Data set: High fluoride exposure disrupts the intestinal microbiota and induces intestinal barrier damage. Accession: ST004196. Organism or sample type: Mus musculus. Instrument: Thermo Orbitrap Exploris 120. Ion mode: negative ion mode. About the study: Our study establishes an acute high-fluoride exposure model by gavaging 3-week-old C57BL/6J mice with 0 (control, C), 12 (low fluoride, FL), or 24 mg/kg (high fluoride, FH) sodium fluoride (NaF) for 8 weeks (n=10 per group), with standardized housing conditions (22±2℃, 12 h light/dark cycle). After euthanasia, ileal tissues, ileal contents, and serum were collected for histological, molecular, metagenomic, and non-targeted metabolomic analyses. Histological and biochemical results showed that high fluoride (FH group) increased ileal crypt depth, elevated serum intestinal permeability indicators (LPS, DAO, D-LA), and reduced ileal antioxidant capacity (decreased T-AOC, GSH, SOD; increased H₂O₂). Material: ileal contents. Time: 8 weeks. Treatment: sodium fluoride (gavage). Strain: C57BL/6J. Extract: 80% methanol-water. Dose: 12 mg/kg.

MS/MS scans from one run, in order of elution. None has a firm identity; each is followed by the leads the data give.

Spectrum(title="S1", pepmass=781.5602, energy=30, rt_s=310, Mz=[781.5486, 392.2870, 391.2840, 389.2672], relInt=[17, 8, 100, 8], ann=["", "", "C24H39O4-", ""])
Annotation: [M-H]- of C48H78O8; a weak lead is CC(CCC(=O)OC1CCC2(C)C(C1)CC(O)C1C2CC(O)C2(C)C(C(C)CCC(=O)O)CCC12)C1CCC2C3CCC4CC(O)CCC4(C)C3CC(O)C12C or something close to it.
Chance of each structure for C48H78O8 [M-H]-: 0.13 CC(CCC(=O)OC1CCC2(C)C(C1)CC(O)C1C2CC(O)C2(C)C(C(C)CCC(=O)O)CCC12)C1CCC2C3C(O)CC4CC(O)CCC4(C)C3CCC12C | 0.11 CC(CCC(=O)O)C1CCC2C3C(O)CC4CC(OC(=O)CCC(C)C5CCC6C7C(O)CC8CC(O)CCC8(C)C7CC(O)C56C)CCC4(C)C3CCC12C | 0.06 CC(CCC(=O)OC1CCC2(C)C(C1)CC(O)C1C2CC(O)C2(C)C(C(C)CCC(=O)O)CCC12)C1CCC2C3CCC4CC(O)CCC4(C)C3CC(O)C12C | 0.70 other

Spectrum(title="S2", pepmass=405.2639, energy=30, rt_s=310, Mz=[405.2633, 361.2745, 331.2644], relInt=[100, 1, 1], ann=["C24H37O5- precursor", "C23H37O3- (CO2 lost)", "C22H35O2- (C2H2O3 lost)"])
Annotation: Composition C24H37O5-; not identified further. A better scan would help confirm this.

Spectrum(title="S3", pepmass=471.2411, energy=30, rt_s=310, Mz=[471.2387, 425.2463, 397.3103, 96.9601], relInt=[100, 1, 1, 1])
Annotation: Composition C24H39O7S-; not identified further. A better scan would help confirm this. The spectrum may be mixed.

Spectrum(title="S4", pepmass=311.2221, energy=30, rt_s=310, precursor_charge="1-", Mz=[311.2216, 293.2115, 275.2012, 211.1337, 201.1128, 199.1336, 193.1231, 181.1231, 171.1023, 139.1126], relInt=[100, 75, 3, 12, 3, 10, 3, 3, 13, 7], ann=["C18H31O4- precursor", "C18H29O3- (H2O lost)", "", "C12H19O3-", "C10H17O4-", "C11H19O3-", "C12H17O2-", "", "C9H15O3-", "C9H15O-"])
Annotation: Ion C18H31O4-, likely [M-H]- of C18H32O4; structure open.

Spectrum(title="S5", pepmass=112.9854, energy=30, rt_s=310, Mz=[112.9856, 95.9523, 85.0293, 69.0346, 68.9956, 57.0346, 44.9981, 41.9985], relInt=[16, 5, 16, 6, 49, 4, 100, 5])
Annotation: Composition C2F3O2-; not identified further. Much of the strong signal is not assigned to this ion.

Spectrum(title="S6", pepmass=451.2691, energy=30, rt_s=311, Mz=[423.2743, 406.2675, 405.2633, 152.9954, 116.9283, 96.9600, 78.9591], relInt=[6, 4, 100, 3, 4, 3, 3], ann=["C24H39O6- (CO lost)", "", "C24H37O5- (CH2O2 lost)", "", "", "", ""])
Annotation: Tentative composition C25H39O7-. Another ion of the same compound would help confirm this.

Spectrum(title="S7", pepmass=517.3164, energy=30, rt_s=311, precursor_charge="1-", Mz=[472.3138, 471.3107, 396.2750, 352.2852, 140.0354, 120.0120, 96.0453, 96.0090], relInt=[4, 100, 22, 6, 4, 12, 4, 4], ann=["", "C29H43O5- (CH2O2 lost)", "", "", "", "", "", ""])
Annotation: Tentative composition C30H45O7-. A better scan would help confirm this.

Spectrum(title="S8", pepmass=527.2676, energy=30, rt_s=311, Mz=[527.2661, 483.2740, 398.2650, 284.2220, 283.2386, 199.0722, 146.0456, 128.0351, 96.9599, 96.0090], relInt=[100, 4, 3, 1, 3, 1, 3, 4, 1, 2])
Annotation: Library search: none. No formula scored well.

Spectrum(title="S9", pepmass=499.3058, energy=30, rt_s=312, Mz=[499.3049, 469.3018, 463.2987, 419.2428, 417.2272, 404.2186, 387.2164, 355.1907, 80.9650, 79.9572], relInt=[100, 1, 1, 5, 1, 1, 6, 1, 2, 4], ann=["C30H43O6- precursor", "", "", "C24H35O6- (C6H8 lost)", "C24H33O6- (C6H10 lost)", "C23H32O6-•", "C23H31O5-", "C22H27O4-", "", ""])
Annotation: Composition C30H43O6-; not identified further. A better scan would help confirm this.

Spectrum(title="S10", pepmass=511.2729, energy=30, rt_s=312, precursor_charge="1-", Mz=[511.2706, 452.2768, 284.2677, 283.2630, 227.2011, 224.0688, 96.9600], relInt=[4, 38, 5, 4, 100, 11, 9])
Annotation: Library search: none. Formula candidates: C27H43O7S-, score 0.26.

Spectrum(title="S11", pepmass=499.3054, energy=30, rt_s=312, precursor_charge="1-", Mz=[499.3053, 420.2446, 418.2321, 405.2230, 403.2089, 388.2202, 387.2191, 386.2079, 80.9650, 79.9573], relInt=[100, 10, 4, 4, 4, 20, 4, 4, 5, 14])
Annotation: Composition C30H43O6-; not identified further. A better scan would help confirm this.

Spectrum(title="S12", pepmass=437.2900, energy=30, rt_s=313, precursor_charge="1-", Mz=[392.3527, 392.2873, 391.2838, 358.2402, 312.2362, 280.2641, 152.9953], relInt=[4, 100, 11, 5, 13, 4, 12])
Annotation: Tentative composition C25H41O6-. Much of the strong signal is not assigned to this ion.

Spectrum(title="S13", pepmass=433.2584, energy=30, rt_s=313, Mz=[389.3053, 388.2533, 387.2530, 371.2946, 152.9951, 116.9283, 78.9592], relInt=[18, 5, 100, 8, 16, 6, 5], ann=["", "", "C24H35O4- (CH2O2 lost)", "", "", "", ""])
Annotation: Tentative composition C25H37O6-. Another ion of the same compound would help confirm this.

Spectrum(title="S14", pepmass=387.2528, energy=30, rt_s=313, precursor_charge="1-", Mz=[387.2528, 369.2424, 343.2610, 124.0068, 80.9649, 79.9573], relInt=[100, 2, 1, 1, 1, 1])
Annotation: Tentative composition C24H35O4-.

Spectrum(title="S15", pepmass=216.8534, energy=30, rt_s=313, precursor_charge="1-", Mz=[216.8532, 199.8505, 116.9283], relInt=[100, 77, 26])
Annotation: Reads as inorganic or metal-containing ion.

Spectrum(title="S16", pepmass=293.1785, energy=30, rt_s=314, precursor_charge="1-", Mz=[293.1781, 236.1051, 221.1543, 220.1463, 96.9600], relInt=[100, 2, 2, 1, 6], ann=["C14H29O4S- precursor", "", "C14H21O2- (H8O2S lost)", "", "HO4S-"])
Annotation: [M-H]- of C14H30O4S; a weak lead is Myristyl sulfate, CCCCCCCCCCCCCCOS(=O)(=O)O or something close to it. Likely class: Organic sulfuric acids and derivatives.
Chance of each structure for C14H30O4S [M-H]-: 0.51 Myristyl sulfate, CCCCCCCCCCCCCCOS(=O)(=O)O | 0.11 sodium-tetradecyl-sulfate, CCCCC(CC)CCC(CC(C)C)OS(=O)(=O)O | 0.38 other

Spectrum(title="S17", pepmass=499.1996, energy=30, rt_s=314, Mz=[499.2031, 419.2426, 417.2274, 404.2185, 402.2035, 387.2162, 385.2011, 355.1908, 80.9650, 79.9572], relInt=[100, 57, 20, 18, 9, 75, 9, 12, 34, 52], ann=["C24H35O9S- precursor", "C24H35O6- (SO3 lost)", "C24H33O6- (H2O3S lost)", "C23H32O6-•", "C23H30O6-•", "C23H31O5-", "C23H29O5-", "C22H27O4-", "HO3S-", ""])
Annotation: Ion C24H35O9S-, likely [M-H]- of C24H36O9S; structure open. The spectrum may be mixed.

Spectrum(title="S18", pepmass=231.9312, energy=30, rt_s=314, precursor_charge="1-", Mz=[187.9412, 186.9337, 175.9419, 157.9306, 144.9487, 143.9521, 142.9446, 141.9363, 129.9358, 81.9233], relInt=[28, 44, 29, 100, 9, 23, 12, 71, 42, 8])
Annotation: Reads as inorganic or metal-containing ion.

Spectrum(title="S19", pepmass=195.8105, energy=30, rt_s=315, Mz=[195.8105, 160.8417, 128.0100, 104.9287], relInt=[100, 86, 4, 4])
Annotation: Reads as inorganic or metal-containing ion.

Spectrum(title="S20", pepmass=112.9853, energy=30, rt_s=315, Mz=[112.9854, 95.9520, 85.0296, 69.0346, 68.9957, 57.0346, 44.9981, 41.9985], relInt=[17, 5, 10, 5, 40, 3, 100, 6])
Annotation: Composition C2F3O2-; not identified further. Much of the strong signal is not assigned to this ion.

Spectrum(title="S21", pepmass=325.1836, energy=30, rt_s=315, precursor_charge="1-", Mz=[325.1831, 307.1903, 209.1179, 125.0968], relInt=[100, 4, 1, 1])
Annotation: Tentative composition C18H29O3S-. A better scan would help confirm this.

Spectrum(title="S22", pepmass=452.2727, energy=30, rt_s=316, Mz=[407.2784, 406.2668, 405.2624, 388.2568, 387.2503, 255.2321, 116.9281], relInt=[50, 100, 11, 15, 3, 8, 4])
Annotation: Composition C25H39O7-; not identified further. The selected precursor is its M+1 isotope peak.

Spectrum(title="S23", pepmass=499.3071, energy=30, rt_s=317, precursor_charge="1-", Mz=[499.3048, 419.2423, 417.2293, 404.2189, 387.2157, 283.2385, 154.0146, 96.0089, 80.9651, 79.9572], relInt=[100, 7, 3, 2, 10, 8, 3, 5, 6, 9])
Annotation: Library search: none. No formula scored well.

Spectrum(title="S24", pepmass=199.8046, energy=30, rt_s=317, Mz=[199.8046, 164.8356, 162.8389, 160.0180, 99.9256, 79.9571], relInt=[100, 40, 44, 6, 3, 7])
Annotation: Reads as inorganic or metal-containing ion. The spectrum may be mixed.

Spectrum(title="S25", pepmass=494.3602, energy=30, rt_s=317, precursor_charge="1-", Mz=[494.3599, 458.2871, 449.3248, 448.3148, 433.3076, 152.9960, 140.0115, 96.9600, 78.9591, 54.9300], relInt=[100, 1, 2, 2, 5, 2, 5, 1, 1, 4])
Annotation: Tentative composition C25H53NO6P-. A better scan would help confirm this.

Spectrum(title="S26", pepmass=437.2902, energy=30, rt_s=317, precursor_charge="1-", Mz=[395.3265, 392.2873, 391.2839, 241.2167, 173.1039, 152.9955], relInt=[8, 5, 100, 4, 6, 8], ann=["", "", "C24H39O4- (CH2O2 lost)", "C15H29O2-", "", ""])
Annotation: Tentative composition C25H41O6-.

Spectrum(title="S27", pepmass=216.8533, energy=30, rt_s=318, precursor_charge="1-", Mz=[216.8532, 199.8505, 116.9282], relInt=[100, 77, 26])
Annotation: Reads as inorganic or metal-containing ion.

Spectrum(title="S28", pepmass=293.1785, energy=30, rt_s=318, precursor_charge="1-", Mz=[293.1781, 249.1856, 236.1049, 221.1541, 220.1463, 193.1591, 96.9599], relInt=[100, 2, 2, 2, 1, 2, 7], ann=["C14H29O4S- precursor", "", "", "C14H21O2- (H8O2S lost)", "", "C13H21O-", "HO4S-"])
Annotation: [M-H]- of C14H30O4S; a weak lead is Myristyl sulfate, CCCCCCCCCCCCCCOS(=O)(=O)O or something close to it. A better scan would help confirm this.
Chance of each structure for C14H30O4S [M-H]-: 0.63 Myristyl sulfate, CCCCCCCCCCCCCCOS(=O)(=O)O | 0.37 other

Spectrum(title="S29", pepmass=359.2217, energy=30, rt_s=318, precursor_charge="1-", Mz=[271.1702, 227.1799, 133.1024, 111.0451, 107.0865, 93.0709, 87.0450, 85.0293, 79.9575, 57.0345], relInt=[7, 27, 8, 9, 11, 7, 100, 7, 8, 13], ann=["C18H23O2- (C4H8O2 lost)", "C17H23-", "C10H13-", "C6H7O2-", "C8H11-", "C7H9-", "C4H7O2-", "C4H5O2-", "", "C3H5O-"])
Annotation: Tentatively the lipid FA 22:6;O2 (C22H32O4, [M-H]-).

Spectrum(title="S30", pepmass=524.2985, energy=30, rt_s=318, precursor_charge="1-", Mz=[437.2663, 171.0061, 152.9955, 78.9590], relInt=[47, 4, 100, 11], ann=["C21H42O7P- (C3H5NO2 lost)", "C3H8O6P-", "C3H6O5P-", "O3P-"])
Annotation: Tentatively the lipid LPS 18:0 (C24H48NO9P, [M-H]-).

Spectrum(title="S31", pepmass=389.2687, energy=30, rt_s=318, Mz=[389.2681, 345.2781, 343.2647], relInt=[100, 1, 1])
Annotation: Composition C24H37O4-; not identified further.

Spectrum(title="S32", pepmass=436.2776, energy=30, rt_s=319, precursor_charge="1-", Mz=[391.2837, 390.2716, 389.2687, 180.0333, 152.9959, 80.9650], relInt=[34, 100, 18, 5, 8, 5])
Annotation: Composition C25H39O6-; not identified further. The selected precursor is its M+1 isotope peak.

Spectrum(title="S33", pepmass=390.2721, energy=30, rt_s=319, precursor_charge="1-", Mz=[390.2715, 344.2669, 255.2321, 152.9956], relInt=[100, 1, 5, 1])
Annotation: Composition C24H37O4-; not identified further. The selected precursor is its M+1 isotope peak.

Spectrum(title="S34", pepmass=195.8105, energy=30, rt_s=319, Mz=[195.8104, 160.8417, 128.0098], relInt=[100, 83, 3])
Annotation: Reads as inorganic or metal-containing ion. A better scan would help confirm this.
